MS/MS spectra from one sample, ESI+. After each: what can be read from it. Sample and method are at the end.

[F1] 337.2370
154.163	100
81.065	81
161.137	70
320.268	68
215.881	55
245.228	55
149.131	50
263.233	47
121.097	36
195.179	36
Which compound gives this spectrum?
Low-mass fragments fit 121.097 C4H13N2O2+. Observed at 8.3 min.

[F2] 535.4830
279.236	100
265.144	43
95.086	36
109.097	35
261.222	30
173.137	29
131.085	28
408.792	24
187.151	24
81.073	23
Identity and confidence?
Low-mass fragments fit 131.085 C10H11+, 95.086 C7H11+. Observed at 8.5 min.

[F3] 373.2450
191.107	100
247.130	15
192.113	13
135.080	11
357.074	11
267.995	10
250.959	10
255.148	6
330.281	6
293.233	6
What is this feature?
Formula candidates: C17H33N4O5+ 0.18. Observed at 8.5 min.

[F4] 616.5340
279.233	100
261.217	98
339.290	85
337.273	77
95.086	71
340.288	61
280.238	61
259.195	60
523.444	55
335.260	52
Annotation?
Low-mass fragments fit 95.086 C7H11+. Observed at 8.4 min.

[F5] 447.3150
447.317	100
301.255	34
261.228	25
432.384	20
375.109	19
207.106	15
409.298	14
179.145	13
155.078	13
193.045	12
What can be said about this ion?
Losses from the precursor: C6H10O4 to 301.255. Observed at 8.5 min.

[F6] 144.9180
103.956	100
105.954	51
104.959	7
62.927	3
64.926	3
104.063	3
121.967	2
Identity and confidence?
Likely inorganic or metal-containing ion. Observed at 8.6 min.

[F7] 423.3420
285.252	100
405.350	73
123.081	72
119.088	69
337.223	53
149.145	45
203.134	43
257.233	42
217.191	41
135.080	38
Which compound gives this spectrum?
Low-mass fragments fit 123.081 C8H11O+. Observed at 8.4 min.

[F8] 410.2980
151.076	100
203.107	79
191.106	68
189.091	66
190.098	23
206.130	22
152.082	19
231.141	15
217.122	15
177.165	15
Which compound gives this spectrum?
Low-mass fragments fit 151.076 C9H11O2+. Observed at 8.5 min.

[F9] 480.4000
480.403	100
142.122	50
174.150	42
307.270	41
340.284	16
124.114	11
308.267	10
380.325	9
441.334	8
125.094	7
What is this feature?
Low-mass fragments fit 174.150 C9H20NO2+. Observed at 8.5 min.

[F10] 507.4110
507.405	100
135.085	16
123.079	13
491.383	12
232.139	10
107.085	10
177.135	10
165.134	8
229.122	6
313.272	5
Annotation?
Low-mass fragments fit 107.085 C8H11+. Observed at 8.5 min.

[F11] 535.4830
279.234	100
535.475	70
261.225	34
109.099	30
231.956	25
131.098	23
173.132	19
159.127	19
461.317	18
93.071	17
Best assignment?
Low-mass fragments fit 173.132 C13H17+, 93.071 C7H9+. Observed at 8.5 min.

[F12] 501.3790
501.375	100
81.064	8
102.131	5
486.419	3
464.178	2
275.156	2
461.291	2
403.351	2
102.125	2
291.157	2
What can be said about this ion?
No confident match or formula. Observed at 8.5 min.

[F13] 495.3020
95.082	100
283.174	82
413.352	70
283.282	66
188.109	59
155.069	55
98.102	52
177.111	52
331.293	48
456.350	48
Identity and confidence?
Ion formula C29H45NaO3P+; adduct and structure open. This ion alone may not settle the call. Observed at 8.4 min.

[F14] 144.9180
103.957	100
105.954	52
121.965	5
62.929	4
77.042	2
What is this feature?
Likely inorganic or metal-containing ion. Observed at 8.5 min.

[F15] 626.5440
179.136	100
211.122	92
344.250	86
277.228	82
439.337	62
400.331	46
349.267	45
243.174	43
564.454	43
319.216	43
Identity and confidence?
Unassigned. Observed at 8.4 min.

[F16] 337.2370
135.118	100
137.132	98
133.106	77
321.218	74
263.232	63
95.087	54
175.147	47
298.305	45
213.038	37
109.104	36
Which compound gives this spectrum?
Low-mass fragments fit 135.118 C10H15+. Observed at 8.4 min.

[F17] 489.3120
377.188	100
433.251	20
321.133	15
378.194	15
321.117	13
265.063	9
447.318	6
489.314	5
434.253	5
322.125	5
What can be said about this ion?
Formula candidates: C31H41N2O3+ 0.19. Observed at 8.6 min.

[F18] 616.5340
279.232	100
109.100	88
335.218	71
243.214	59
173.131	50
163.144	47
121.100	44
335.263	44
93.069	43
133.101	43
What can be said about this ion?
Low-mass fragments fit 163.144 C7H19N2O2+, 133.101 C10H13+. Observed at 8.4 min.

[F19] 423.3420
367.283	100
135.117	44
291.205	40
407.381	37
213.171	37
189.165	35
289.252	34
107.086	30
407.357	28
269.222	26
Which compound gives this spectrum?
Low-mass fragments fit 135.117 C10H15+, 107.086 C8H11+. Observed at 8.4 min.

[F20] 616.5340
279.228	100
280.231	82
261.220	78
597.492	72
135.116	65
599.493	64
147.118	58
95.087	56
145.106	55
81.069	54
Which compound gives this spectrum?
Low-mass fragments fit 147.118 C11H15+. Observed at 8.4 min.

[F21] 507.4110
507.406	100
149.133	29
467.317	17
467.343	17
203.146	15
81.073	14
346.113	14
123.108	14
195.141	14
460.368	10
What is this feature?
Low-mass fragments fit 149.133 C11H17+. Observed at 8.5 min.

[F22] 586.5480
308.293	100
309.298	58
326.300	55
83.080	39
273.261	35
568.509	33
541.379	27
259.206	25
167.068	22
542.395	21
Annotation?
No confident match or formula. Observed at 8.4 min.

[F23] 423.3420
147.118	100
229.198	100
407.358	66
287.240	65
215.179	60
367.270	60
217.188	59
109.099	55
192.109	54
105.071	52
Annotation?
Low-mass fragments fit 147.118 C11H15+. Observed at 8.4 min.

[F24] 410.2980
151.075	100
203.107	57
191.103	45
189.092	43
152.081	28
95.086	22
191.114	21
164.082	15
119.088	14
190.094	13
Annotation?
Low-mass fragments fit 95.086 C7H11+. Observed at 8.4 min.

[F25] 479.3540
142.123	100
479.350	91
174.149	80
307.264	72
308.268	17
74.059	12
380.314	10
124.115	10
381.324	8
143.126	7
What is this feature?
Low-mass fragments fit 142.123 C8H16NO+. Observed at 8.5 min.

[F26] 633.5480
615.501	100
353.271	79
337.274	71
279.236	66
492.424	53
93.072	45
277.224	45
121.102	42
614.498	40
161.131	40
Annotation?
Best ion formula, uncertain: C40H73O5+. A better scan would help confirm this. Much of the strong signal is not assigned to this ion. Observed at 8.3 min.

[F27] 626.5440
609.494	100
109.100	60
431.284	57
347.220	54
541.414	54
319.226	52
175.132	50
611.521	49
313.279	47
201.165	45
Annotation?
Unassigned. Observed at 8.4 min.

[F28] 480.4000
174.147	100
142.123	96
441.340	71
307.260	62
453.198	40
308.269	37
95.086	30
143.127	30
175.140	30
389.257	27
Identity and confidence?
Low-mass fragments fit 95.086 C7H11+. Observed at 8.5 min.

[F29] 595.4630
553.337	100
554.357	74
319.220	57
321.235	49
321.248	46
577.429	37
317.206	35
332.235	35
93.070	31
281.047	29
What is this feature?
Low-mass fragments fit 93.070 C7H9+. Observed at 8.5 min.

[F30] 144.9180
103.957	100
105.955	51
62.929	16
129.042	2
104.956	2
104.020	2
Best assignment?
Likely inorganic or metal-containing ion. Observed at 8.5 min.

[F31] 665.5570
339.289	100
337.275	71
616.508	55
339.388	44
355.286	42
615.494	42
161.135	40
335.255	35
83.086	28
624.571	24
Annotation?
Low-mass fragments fit 83.086 C6H11+. Observed at 8.4 min.

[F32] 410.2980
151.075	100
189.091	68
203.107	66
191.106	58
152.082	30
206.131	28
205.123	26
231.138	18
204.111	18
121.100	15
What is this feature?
Unassigned. Observed at 8.4 min.

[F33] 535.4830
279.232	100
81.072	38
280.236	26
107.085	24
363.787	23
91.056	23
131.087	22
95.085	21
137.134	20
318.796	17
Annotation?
Low-mass fragments fit 95.085 C7H11+. Observed at 8.5 min.

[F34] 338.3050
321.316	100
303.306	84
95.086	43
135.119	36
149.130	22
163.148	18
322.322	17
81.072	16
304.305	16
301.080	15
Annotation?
Low-mass fragments fit 95.086 C7H11+. Observed at 8.6 min.

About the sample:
Sample origin: Lecanicillium psalliotae
Mass spectrometer: Xevo TQ MS
Strain: H35
Medium: brown rice
Study: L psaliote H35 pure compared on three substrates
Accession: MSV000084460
